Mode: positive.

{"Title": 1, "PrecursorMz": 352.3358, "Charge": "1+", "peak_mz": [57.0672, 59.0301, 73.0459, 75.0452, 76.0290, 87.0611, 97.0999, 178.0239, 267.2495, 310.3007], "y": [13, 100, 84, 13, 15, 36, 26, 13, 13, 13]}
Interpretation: By mass alone: 97.0999 C7H13+. Eluted at 3.1 min.

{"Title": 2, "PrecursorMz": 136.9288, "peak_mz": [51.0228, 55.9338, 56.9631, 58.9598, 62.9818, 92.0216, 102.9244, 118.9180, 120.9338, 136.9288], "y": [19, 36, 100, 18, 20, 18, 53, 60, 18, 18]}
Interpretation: Likely inorganic or metal-containing ion. Confidence 0.80. Eluted at 3.1 min.

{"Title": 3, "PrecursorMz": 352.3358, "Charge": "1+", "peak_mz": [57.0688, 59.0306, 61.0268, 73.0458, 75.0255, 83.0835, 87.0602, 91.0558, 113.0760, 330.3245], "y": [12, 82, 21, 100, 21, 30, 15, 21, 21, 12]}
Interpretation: By mass alone: 57.0688 C4H9+. Eluted at 3.2 min.

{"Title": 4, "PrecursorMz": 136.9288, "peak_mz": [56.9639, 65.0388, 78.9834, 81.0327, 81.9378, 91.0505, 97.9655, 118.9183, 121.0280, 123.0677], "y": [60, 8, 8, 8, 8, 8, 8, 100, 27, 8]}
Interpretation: Likely inorganic or metal-containing ion. Confidence 0.80. Eluted at 3.2 min.

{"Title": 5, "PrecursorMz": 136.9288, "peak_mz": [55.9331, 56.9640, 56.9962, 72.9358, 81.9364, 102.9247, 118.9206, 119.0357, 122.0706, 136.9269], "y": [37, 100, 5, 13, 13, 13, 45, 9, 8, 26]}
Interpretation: Likely inorganic or metal-containing ion. Confidence 0.80. Eluted at 3.2 min.

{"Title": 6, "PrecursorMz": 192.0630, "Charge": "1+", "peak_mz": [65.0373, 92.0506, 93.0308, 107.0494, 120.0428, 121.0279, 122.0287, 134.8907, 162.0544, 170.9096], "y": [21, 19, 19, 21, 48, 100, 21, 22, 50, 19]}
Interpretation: Likely formula C10H9NO3 ([M+H]+, ion C10H10NO3+). A better scan would help confirm this. Confidence 0.72. Eluted at 3.2 min.
Peaks: 65.0373 = C5H5+; 120.0428 = C7H6NO+ (loss of C3H4O2); 121.0279 = C7H5O2+ (loss of C3H5NO); 162.0544 = C9H8NO2+ (loss of CH2O)

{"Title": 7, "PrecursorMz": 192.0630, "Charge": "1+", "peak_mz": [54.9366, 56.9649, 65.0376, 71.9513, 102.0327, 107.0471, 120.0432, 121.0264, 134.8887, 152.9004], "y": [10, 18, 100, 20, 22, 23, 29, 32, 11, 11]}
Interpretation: Likely formula C10H9NO3 ([M+H]+, ion C10H10NO3+). A better scan would help confirm this. Confidence 0.74. Eluted at 3.2 min.
Peaks: 65.0376 = C5H5+; 102.0327 = C7H4N+ (loss of C3H6O3); 120.0432 = C7H6NO+ (loss of C3H4O2); 121.0264 = C7H5O2+ (loss of C3H5NO)

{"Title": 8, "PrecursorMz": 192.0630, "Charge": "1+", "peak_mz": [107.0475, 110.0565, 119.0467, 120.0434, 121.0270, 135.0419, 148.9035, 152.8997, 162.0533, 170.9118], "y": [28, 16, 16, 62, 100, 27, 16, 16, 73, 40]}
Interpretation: Likely formula C10H9NO3 ([M+H]+, ion C10H10NO3+). A better scan would help confirm this. Confidence 0.73. Eluted at 3.3 min.
Peaks: 107.0475 = C7H7O+ (loss of C3H3NO2); 120.0434 = C7H6NO+ (loss of C3H4O2); 121.0270 = C7H5O2+ (loss of C3H5NO); 135.0419 = C8H7O2+ (loss of C2H3NO); 162.0533 = C9H8NO2+ (loss of CH2O)

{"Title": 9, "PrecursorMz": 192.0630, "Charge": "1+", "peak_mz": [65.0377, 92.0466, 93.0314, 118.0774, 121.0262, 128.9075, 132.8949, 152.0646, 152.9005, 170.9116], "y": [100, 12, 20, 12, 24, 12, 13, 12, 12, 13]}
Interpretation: Best ion formula, uncertain: C10H10NO3+. A better scan would help confirm this. Eluted at 3.3 min.

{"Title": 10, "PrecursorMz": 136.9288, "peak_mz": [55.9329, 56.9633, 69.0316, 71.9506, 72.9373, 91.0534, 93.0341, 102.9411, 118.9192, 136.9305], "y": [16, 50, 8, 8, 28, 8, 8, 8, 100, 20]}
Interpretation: Likely inorganic or metal-containing ion. Confidence 0.80. Eluted at 3.3 min.

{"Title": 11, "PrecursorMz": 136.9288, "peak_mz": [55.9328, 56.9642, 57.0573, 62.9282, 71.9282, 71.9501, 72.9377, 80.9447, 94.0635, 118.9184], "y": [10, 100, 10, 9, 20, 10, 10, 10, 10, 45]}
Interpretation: Likely inorganic or metal-containing ion. Confidence 0.80. Eluted at 3.3 min.

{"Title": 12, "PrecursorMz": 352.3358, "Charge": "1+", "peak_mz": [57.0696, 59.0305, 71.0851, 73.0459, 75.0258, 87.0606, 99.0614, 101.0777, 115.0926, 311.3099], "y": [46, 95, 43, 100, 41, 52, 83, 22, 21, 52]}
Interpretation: By mass alone: 71.0851 C5H11+, 57.0696 C4H9+. Eluted at 3.4 min.

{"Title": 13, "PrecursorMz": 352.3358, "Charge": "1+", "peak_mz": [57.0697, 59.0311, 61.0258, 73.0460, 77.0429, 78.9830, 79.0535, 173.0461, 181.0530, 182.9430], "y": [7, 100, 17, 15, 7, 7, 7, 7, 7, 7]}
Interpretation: By mass alone: 79.0535 C6H7+, 57.0697 C4H9+. Eluted at 3.4 min.

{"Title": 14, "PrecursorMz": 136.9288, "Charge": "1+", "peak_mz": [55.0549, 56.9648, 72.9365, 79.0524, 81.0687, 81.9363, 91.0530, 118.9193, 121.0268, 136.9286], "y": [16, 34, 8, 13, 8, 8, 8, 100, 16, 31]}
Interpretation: Likely inorganic or metal-containing ion. Confidence 0.80. Eluted at 3.4 min.

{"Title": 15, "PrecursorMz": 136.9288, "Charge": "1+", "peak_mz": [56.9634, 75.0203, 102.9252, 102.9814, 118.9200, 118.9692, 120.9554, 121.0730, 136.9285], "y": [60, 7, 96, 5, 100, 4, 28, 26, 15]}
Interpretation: Likely inorganic or metal-containing ion. Confidence 0.80. Eluted at 3.4 min.

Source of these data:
MS platform: 6520 Quadrupole Time-of-Flight LC/MS
Run type: blank
Data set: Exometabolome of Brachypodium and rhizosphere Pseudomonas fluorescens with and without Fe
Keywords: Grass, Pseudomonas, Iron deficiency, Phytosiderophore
